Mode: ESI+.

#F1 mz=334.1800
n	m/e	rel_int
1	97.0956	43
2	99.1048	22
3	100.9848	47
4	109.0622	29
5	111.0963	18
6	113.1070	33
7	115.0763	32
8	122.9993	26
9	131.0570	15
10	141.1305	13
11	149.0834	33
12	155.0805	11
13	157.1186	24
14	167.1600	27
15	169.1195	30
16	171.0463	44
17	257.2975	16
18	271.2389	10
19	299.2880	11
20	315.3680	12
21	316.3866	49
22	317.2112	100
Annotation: Fragments with one fitting formula: 113.1070 C6H13N2+. tR 254 s.

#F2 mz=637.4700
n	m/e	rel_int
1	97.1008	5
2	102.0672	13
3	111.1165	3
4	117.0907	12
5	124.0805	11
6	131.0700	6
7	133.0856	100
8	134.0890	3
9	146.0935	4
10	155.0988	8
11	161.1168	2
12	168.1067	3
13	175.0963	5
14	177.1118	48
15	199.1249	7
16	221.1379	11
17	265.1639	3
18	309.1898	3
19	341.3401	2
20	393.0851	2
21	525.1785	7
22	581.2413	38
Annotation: Fragments with one fitting formula: 133.0856 C6H13O3+, 131.0700 C6H11O3+, 117.0907 C6H13O2+. Commonly read as 133.0856 (polyethylene glycol unit), though other structures fit. tR 606 s.

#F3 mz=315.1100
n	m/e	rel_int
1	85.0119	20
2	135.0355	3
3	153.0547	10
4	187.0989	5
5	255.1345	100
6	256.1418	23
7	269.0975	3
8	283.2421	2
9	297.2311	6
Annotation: Fragments with one fitting formula: 153.0547 C8H9O3+. tR 182 s.

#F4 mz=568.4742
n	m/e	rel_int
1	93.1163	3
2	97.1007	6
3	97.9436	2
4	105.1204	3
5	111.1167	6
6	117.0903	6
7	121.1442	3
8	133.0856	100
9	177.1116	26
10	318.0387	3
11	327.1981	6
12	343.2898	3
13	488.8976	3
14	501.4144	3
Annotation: Tentatively CCCCCCCCCCCCCCCCOCCOCCOCCOCCOCCOCCOCCO or a related isomer (C30H62O8, [M+NH4]+). (p = 0.62). tR 629 s.
Fragment ions: 117.0903 C6H13O2+ | 111.1167 C8H15+ | 97.1007 C7H13+
Structure candidates for C30H62O8 [M+NH4]+, most likely first: CCCCCCCCCCCCCCCCOCCOCCOCCOCCOCCOCCOCCO (62%) | something else (38%)

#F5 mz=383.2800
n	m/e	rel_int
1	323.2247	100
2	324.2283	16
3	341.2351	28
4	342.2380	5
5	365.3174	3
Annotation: Formula candidates: C22H40ClN2O+, score 0.11. Neutral losses: C3H6 to 341.2351. tR 676 s.

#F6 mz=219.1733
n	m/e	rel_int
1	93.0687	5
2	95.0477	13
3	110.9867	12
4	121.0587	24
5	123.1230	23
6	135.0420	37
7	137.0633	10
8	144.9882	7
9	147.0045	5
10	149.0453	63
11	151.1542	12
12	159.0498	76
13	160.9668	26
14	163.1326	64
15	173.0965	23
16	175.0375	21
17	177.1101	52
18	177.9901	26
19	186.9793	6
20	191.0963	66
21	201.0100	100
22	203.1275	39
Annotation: Unknown. tR 489 s.

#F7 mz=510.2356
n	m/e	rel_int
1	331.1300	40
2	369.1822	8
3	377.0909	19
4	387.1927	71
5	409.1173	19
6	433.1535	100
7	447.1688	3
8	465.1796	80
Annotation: Formula candidates: C31H32N3O4+, score 0.33. Neutral losses: C2H7N to 465.1796. tR 262 s.

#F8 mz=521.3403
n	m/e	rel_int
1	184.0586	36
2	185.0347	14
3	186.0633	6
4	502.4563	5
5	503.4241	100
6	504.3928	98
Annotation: The ion is C26H51NO7P+. What was isolated is the M+1 isotope of that ion. tR 402 s.

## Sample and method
Organism or sample type: Homo sapiens
MS platform: LTQ Velos ETD
Preparation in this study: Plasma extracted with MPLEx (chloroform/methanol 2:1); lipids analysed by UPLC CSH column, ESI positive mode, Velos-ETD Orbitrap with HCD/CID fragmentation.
Method: LC-MS/MS lipidomics, positive mode
Clinical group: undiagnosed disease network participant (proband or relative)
Material: blood plasma
Study: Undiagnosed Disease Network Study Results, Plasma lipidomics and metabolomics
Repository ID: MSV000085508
